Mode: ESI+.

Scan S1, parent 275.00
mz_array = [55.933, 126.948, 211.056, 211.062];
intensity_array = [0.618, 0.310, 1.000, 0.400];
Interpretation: Likely inorganic or metal-containing ion. A better scan would help confirm this. RT = 251 s

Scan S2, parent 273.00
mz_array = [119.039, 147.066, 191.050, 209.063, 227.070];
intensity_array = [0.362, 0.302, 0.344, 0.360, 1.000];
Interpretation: Likely inorganic or metal-containing ion. A better scan would help confirm this. RT = 251 s

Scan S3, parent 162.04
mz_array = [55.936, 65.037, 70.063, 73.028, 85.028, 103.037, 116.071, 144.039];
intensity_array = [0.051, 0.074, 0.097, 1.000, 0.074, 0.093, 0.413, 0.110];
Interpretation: Fragments with one fitting formula: 85.028 C4H5O2+, 73.028 C3H5O2+. RT = 251 s

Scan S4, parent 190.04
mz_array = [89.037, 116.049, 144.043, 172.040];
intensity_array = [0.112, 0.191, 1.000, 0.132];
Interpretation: Likely inorganic or metal-containing ion. A better scan would help confirm this. RT = 252 s

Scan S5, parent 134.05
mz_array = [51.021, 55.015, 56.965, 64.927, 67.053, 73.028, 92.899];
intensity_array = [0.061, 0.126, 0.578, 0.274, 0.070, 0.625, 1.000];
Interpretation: Likely inorganic or metal-containing ion. A better scan would help confirm this. RT = 252 s

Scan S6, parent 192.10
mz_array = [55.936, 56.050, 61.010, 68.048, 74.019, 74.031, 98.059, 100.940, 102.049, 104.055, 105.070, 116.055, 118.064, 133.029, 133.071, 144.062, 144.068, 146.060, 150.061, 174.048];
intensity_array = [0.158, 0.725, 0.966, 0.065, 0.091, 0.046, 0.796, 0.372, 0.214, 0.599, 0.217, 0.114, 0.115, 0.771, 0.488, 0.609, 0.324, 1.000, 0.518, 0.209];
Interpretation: Likely inorganic or metal-containing ion. A better scan would help confirm this. RT = 252 s

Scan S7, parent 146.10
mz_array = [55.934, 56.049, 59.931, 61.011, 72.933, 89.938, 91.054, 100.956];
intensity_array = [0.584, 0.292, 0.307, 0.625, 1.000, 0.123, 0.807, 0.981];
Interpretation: Likely inorganic or metal-containing ion. RT = 252 s

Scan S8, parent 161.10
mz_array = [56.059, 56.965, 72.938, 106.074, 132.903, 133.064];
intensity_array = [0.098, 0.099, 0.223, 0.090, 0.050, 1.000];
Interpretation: Likely inorganic or metal-containing ion. A better scan would help confirm this. RT = 253 s

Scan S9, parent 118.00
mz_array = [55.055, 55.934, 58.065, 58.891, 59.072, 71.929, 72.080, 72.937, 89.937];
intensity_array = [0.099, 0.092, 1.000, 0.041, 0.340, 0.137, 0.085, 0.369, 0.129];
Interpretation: Likely inorganic or metal-containing ion. RT = 253 s

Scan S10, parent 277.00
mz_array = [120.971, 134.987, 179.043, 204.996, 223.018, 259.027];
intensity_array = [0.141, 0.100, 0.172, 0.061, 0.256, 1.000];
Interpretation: Likely inorganic or metal-containing ion. A better scan would help confirm this. RT = 253 s

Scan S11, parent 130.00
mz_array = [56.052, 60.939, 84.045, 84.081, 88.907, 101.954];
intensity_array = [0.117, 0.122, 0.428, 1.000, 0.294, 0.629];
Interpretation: Likely inorganic or metal-containing ion. A better scan would help confirm this. RT = 253 s

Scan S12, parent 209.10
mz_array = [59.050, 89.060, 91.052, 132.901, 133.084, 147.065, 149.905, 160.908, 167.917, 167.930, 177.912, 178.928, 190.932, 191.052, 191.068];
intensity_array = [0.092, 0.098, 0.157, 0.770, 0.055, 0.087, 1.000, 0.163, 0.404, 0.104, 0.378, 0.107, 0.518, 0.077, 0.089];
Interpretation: Likely inorganic or metal-containing ion. RT = 253 s

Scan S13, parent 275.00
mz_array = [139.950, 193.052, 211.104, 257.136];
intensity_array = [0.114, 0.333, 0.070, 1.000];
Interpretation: Likely inorganic or metal-containing ion. A better scan would help confirm this. RT = 254 s

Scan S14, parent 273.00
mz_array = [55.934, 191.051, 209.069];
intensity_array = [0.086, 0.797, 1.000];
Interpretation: Likely inorganic or metal-containing ion. A better scan would help confirm this. RT = 254 s

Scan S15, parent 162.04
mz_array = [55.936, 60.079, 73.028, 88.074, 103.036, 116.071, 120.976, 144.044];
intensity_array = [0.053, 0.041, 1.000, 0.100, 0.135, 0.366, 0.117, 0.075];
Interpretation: Fragments with one fitting formula: 73.028 C3H5O2+. RT = 254 s

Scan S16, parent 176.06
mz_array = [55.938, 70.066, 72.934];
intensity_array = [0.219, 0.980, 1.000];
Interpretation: Likely inorganic or metal-containing ion. A better scan would help confirm this. RT = 254 s

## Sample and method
Organism: Mus musculus
Instrument: ABI Sciex 5600 TripleTOF
Preparation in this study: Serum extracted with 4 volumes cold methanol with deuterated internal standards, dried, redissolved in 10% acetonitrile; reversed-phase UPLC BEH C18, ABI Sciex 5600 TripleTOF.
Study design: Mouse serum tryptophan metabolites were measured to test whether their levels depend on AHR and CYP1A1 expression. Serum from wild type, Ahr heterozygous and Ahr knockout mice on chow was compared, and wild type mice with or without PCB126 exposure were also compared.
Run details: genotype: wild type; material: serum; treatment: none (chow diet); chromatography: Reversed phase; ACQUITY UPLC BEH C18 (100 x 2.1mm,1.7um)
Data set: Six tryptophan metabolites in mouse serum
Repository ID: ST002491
